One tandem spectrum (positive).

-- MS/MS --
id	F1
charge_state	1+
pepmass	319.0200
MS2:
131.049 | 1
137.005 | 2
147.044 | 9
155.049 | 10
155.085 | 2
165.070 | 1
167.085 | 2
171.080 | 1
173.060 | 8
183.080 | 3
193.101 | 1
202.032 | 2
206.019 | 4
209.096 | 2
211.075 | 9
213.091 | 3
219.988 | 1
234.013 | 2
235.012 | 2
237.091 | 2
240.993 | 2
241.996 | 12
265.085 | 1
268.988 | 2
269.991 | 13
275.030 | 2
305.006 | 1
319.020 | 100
Precursor loses CO2 to 275.030. Formula candidates: C14H11N2O3S2+, score 0.30. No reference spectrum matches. RT 2.7 min.

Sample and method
Organism or sample type: Pseudomonas
MS platform: Q Exactive
Study design: Bioactivity-guided fractionation of a crude Pseudomonas extract. The extract was separated by solid-phase extraction steps and numbered fractions, which were analysed by LC-MS/MS.
This injection: fraction: 3
Dataset: Fractions Pseudomonas
Keywords: Bioactivity guided fractionation
